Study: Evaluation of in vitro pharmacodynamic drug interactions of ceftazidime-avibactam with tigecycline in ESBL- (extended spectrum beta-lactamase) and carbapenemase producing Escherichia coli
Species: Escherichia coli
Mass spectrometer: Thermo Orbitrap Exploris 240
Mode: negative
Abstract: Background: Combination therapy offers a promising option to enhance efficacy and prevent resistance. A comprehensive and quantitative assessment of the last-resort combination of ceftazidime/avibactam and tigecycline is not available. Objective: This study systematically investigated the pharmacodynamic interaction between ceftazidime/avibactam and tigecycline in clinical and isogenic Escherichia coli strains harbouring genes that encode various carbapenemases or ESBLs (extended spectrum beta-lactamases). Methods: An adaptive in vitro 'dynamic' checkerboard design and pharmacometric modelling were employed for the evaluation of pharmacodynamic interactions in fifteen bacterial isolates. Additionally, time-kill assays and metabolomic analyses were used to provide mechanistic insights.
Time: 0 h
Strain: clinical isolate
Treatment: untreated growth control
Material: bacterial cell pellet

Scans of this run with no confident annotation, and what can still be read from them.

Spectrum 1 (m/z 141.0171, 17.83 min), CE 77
59.0139	100	C2H3O2- (loss of C2H3NaO2)
Assignment: Best ion formula, uncertain: C4H6NaO4-. This ion alone may not settle the call.

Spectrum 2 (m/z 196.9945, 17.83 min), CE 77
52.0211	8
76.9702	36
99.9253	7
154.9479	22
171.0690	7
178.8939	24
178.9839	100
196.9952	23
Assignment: Reads as inorganic or metal-containing ion.

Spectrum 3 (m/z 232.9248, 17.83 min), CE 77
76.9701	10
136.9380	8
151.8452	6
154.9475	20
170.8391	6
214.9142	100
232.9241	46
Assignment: Reads as inorganic or metal-containing ion.

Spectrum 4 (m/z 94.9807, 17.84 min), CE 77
40.0191	7
41.9796	7
76.9701	100	CHO2S- (loss of H2O)
77.0904	8
94.9806	43	CH3O3S- (precursor)
Assignment: CH3O3S-; most likely CH4O3S as [M-H]-. No structure assigned. This scan alone may not settle the call.
Structure candidates for CH4O3S [M-H]-, most likely first: Methanesulfonic acid, CS(=O)(=O)O: 29% | C=S(=O)(O)O: 4% | hydroxymethanesulfinic acid, O=S(O)CO: 3% | something else: 64%

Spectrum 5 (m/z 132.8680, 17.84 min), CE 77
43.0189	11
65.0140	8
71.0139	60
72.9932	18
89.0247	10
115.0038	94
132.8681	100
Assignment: No annotation. The spectrum may be mixed.

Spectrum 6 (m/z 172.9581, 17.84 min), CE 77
76.9701	24	CHO2S- (loss of CH4O3S)
136.9370	4
154.9475	100	C2H3O4S2- (loss of H2O)
172.9581	4	C2H5O5S2- (precursor)
Assignment: Best ion formula, uncertain: C2H5O5S2-. This scan alone may not settle the call.

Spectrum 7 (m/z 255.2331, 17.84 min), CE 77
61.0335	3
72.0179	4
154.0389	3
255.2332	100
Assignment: Best ion formula, uncertain: C16H31O2-.

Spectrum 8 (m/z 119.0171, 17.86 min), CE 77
59.9675	9
60.9754	15	CHOS- (loss of C3H6O)
76.9701	58	CHO2S- (loss of C3H6)
119.0171	100	C4H7O2S- (precursor)
Assignment: Best ion formula, uncertain: C4H7O2S-.

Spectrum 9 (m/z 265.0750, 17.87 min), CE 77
59.0141	100	C2H3O2-
73.8996	34
96.9603	48	HO4S- (loss of C10H16O2)
Assignment: Best ion formula, uncertain: C10H17O6S-.

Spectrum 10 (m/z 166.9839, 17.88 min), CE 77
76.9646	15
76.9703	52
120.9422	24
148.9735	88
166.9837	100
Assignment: Reads as inorganic or metal-containing ion.

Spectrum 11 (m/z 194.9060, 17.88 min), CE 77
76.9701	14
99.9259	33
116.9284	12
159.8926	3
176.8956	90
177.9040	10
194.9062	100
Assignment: Reads as inorganic or metal-containing ion.

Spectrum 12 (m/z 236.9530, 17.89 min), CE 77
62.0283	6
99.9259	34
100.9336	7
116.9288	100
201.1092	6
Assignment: Reads as inorganic or metal-containing ion. This scan alone may not settle the call.

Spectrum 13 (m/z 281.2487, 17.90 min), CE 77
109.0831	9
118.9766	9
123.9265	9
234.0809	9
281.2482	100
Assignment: Composition C18H33O2-; not identified further.

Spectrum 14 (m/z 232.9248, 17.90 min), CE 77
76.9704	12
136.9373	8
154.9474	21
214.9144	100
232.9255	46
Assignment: Reads as inorganic or metal-containing ion.

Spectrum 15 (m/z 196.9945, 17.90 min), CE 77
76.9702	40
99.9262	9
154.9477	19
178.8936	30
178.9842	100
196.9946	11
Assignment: Reads as inorganic or metal-containing ion.

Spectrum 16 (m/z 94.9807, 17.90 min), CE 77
53.9496	5
76.9701	100	CHO2S- (loss of H2O)
94.9807	39	CH3O3S- (precursor)
Assignment: CH3O3S-; most likely CH4O3S as [M-H]-. No structure assigned. This scan alone may not settle the call.
Structure candidates for CH4O3S [M-H]-, most likely first: Methanesulfonic acid, CS(=O)(=O)O: 29% | C=S(=O)(O)O: 4% | hydroxymethanesulfinic acid, O=S(O)CO: 3% | something else: 64%

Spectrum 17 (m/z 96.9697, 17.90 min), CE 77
63.0193	13
78.8700	13
78.9592	100	CClO2- (loss of H2O)
96.9696	30	CH2ClO3- (precursor)
Assignment: Best ion formula, uncertain: CH2ClO3-.
Structure candidates for CH3ClO3 [M-H]-, most likely first: chloromethanetriol, OC(O)(O)Cl: 37% | something else: 63%

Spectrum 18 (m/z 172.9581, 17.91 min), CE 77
76.9702	26	CHO2S- (loss of CH4O3S)
136.9380	4
154.9476	100	C2H3O4S2- (loss of H2O)
172.9584	8	C2H5O5S2- (precursor)
Assignment: Best ion formula, uncertain: C2H5O5S2-. This scan alone may not settle the call.

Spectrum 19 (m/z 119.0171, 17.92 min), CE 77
59.9676	17
60.9753	15	CHOS- (loss of C3H6O)
60.9870	7
76.9702	77	CHO2S- (loss of C3H6)
101.0066	8	C4H5OS- (loss of H2O)
119.0169	100	C4H7O2S- (precursor)
Assignment: Best ion formula, uncertain: C4H7O2S-.

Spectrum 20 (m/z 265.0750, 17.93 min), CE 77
59.0140	100	C2H3O2-
126.9515	38
164.8828	31
Assignment: C10H17O6S-; most likely C10H18O6S as [M-H]-. No structure assigned. This scan alone may not settle the call.

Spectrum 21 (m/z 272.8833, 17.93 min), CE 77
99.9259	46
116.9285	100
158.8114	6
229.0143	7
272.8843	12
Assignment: Reads as inorganic or metal-containing ion.

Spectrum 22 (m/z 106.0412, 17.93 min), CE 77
41.0146	100
65.0148	42	C3HN2- (loss of C2H3N)
89.8621	19
91.0664	21
106.0412	86	C5H4N3- (precursor)
Assignment: C5H4N3-; most likely C5H5N3 as [M-H]-. No structure assigned.

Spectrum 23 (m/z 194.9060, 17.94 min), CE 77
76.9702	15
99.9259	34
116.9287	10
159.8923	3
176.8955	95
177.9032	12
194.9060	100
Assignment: Reads as inorganic or metal-containing ion.

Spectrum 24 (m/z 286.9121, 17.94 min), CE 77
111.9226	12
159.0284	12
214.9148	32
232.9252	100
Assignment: Reads as inorganic or metal-containing ion. This scan alone may not settle the call.

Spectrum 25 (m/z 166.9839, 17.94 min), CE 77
54.9289	17
76.9704	44	CHO2S- (loss of C3H6OS)
148.9734	100	C4H5O2S2- (loss of H2O)
166.9836	96	C4H7O3S2- (precursor)
Assignment: Best ion formula, uncertain: C4H7O3S2-. This scan alone may not settle the call.
Structure candidates for C4H8O3S2 [M-H]-, most likely first: CSS(=O)(=O)C=CCO (in silico): 6% | 2,3-bis(sulfanyl)oxolane-2,4-diol, OC1COC(O)(S)C1S: 4% | something else: 90%
